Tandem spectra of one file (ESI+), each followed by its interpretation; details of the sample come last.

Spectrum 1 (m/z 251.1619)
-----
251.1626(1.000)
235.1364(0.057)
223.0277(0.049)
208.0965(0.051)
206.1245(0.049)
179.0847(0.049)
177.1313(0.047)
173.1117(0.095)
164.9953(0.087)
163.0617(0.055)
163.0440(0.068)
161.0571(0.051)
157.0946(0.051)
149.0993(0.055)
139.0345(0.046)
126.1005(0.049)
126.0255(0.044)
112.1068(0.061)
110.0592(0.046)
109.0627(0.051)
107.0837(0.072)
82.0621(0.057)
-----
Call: Best ion formula, uncertain: C13H24NaO3+. This scan alone may not settle the call. Retention time: 191 s.

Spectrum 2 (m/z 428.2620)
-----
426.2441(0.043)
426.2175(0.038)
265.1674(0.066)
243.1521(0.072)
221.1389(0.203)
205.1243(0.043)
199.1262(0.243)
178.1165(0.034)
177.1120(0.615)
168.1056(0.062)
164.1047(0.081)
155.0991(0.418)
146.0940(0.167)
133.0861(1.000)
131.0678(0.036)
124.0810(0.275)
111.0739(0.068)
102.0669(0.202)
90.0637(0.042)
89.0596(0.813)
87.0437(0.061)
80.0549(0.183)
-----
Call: Best ion formula, uncertain: C22H38NO7+. This scan alone may not settle the call. Retention time: 189 s.
Peak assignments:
m/z 87.0437 C4H7O2+
m/z 89.0596 C4H9O2+
m/z 221.1389 C10H21O5+

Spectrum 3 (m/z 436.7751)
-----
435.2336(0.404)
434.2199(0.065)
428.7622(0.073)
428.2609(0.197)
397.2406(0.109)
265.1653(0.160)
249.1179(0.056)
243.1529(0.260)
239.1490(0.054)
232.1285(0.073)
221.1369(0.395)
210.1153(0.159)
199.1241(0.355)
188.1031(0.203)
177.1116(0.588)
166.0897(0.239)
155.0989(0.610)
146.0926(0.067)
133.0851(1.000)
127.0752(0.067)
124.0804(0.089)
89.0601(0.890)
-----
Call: Small ions: 127.0752 C7H11O2+, 89.0601 C4H9O2+. No confident formula. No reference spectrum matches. Retention time: 189 s.

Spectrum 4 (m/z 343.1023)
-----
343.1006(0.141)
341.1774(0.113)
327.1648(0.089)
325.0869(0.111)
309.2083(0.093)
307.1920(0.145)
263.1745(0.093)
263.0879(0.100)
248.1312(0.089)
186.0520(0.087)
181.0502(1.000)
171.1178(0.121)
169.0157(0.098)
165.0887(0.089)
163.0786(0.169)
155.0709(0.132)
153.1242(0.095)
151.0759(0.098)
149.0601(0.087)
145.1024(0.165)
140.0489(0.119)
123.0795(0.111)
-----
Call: Best ion formula, uncertain: C15H19O9+. Retention time: 188 s.
Peak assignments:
m/z 123.0795 C8H11O+
m/z 149.0601 C9H9O2+
m/z 151.0759 C9H11O2+
m/z 155.0709 C8H11O3+
m/z 181.0502 C9H9O4+
m/z 343.1006 C15H19O9+ (precursor)

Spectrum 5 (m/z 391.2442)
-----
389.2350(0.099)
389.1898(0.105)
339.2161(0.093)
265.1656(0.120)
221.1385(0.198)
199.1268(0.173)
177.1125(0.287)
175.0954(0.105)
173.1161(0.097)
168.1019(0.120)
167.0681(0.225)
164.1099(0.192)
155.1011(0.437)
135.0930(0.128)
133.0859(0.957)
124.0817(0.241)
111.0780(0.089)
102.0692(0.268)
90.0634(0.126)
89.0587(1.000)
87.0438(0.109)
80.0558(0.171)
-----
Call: Small ions: 87.0438 C4H7O2+. No confident formula. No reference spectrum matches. Retention time: 192 s.

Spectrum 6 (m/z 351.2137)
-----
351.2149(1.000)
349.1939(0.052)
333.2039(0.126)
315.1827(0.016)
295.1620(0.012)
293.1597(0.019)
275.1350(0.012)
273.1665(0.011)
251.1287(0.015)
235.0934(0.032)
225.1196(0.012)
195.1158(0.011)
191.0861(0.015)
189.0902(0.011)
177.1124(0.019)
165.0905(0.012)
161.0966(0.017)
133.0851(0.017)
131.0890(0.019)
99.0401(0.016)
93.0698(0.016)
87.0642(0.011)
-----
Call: Best ion formula, uncertain: C18H32NaO5+. Retention time: 192 s.
Peak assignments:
m/z 93.0698 C7H9+
m/z 161.0966 C11H13O+
m/z 165.0905 C10H13O2+
m/z 189.0902 C12H13O2+
m/z 195.1158 C15H15+
m/z 235.0934 C11H16NaO4+
m/z 273.1665 C12H26NaO5+
m/z 333.2039 C18H30NaO4+
m/z 351.2149 C18H32NaO5+ (precursor)
Structure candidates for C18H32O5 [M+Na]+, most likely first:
CCCCCC1CCCCCC(O)CC(O)C(O)C=CC(=O)O1 0.10
not listed 0.90

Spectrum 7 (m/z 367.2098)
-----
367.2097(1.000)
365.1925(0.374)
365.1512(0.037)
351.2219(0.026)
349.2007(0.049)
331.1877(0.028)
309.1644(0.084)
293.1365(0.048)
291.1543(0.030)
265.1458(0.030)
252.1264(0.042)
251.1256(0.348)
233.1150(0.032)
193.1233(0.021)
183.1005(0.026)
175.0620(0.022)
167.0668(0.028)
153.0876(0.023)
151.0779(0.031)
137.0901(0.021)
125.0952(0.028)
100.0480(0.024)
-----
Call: The ion is C18H32NaO6+. This scan alone may not settle the call. Retention time: 192 s.

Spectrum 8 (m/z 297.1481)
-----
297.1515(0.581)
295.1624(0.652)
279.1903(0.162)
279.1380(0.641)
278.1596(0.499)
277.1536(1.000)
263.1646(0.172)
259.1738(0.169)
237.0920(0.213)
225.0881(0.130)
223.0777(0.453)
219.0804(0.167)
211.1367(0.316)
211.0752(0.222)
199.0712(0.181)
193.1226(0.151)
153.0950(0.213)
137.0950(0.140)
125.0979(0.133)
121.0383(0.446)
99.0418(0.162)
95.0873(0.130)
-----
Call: Precursor loses H2O to 279.1380. No confident formula. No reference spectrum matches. Retention time: 190 s.

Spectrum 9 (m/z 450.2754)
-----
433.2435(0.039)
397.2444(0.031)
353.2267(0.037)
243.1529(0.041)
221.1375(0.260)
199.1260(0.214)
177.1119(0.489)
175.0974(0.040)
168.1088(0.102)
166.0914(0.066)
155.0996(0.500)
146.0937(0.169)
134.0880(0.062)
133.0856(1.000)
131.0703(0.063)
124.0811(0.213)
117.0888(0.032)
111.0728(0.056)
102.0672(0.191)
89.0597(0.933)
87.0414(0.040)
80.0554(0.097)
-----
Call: Small ions: 131.0703 C6H11O3+, 89.0597 C4H9O2+. No confident formula. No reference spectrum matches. Retention time: 191 s.

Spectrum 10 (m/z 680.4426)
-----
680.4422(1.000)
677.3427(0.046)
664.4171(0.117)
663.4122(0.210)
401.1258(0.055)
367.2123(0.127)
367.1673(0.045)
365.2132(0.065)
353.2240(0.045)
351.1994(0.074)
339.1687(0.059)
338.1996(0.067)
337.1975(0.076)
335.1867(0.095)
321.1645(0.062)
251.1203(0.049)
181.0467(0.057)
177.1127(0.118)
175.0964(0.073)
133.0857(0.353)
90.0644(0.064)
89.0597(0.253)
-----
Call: Best ion formula, uncertain: C30H66NO15+. Retention time: 190 s.
Peak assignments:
m/z 89.0597 C4H9O2+
m/z 175.0964 C8H15O4+
m/z 321.1645 C25H21+
m/z 335.1867 C22H25NO2+•
m/z 339.1687 C17H25NO6+•
m/z 367.2123 C20H31O6+
m/z 680.4422 C30H66NO15+ (precursor)

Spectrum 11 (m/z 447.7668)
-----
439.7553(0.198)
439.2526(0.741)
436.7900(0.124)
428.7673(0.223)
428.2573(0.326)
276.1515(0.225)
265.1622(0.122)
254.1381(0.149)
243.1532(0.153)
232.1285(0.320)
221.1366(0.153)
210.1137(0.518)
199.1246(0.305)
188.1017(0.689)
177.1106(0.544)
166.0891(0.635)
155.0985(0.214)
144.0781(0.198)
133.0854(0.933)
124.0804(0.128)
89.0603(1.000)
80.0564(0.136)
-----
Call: Small ions: 89.0603 C4H9O2+. No confident formula. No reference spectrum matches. Retention time: 189 s.

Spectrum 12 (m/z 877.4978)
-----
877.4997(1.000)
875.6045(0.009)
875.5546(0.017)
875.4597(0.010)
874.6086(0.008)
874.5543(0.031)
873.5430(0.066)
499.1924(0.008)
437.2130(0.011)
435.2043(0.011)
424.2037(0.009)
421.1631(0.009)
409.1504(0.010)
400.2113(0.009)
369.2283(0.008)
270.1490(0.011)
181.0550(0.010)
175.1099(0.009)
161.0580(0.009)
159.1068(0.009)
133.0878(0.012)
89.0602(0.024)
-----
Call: Best ion formula, uncertain: C38H78NaO20+. This ion alone may not settle the call. Retention time: 189 s.

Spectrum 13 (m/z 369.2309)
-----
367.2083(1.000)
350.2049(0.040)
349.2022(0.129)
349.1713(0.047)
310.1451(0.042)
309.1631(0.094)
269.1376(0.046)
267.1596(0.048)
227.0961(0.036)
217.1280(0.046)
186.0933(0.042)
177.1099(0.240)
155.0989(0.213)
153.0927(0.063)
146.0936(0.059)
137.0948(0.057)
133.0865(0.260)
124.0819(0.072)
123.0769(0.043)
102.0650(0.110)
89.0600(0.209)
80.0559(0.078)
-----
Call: Best ion formula, uncertain: C17H37O6S+. This spectrum alone may not be enough to confirm it. Some main peaks are unassigned, so the spectrum may be mixed. Retention time: 188 s.

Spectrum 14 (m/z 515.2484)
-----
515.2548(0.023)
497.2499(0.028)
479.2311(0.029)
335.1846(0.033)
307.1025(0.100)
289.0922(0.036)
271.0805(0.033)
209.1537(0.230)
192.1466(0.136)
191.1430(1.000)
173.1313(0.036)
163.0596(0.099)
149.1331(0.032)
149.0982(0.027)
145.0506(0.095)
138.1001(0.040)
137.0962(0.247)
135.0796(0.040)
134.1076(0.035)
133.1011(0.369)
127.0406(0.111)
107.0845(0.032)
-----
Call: Ion C25H39O11+, likely [M+H]+ of C25H38O11; structure open. Class: Saccharolipids. Retention time: 190 s.
Peak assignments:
m/z 135.0796 C9H11O+
m/z 137.0962 C9H13O+
m/z 163.0596 C6H11O5+
m/z 191.1430 C13H19O+
m/z 209.1537 C13H21O2+
m/z 307.1025 C12H19O9+
Structure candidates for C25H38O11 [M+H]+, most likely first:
CC1=CC(=O)CC(C)(C)C1C=CC(C)OC1OC(CO)C(O)C(OC(=O)CC(C)(O)CC(=O)O)C1O (in silico) 0.09
CC1=CC(=O)CC(C)(C)C1C=CC(C)OC1OC(COC(=O)CC(C)(O)CC(=O)O)C(O)C(O)C1O (in silico) 0.09
not listed 0.82

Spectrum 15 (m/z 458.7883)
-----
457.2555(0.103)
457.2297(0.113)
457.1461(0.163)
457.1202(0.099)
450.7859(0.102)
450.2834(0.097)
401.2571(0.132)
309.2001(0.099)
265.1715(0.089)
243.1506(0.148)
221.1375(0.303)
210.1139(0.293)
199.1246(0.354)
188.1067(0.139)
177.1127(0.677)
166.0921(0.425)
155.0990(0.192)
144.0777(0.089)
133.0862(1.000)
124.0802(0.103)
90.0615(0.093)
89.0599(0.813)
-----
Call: Small ions: 89.0599 C4H9O2+. No confident formula. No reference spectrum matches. Retention time: 192 s.
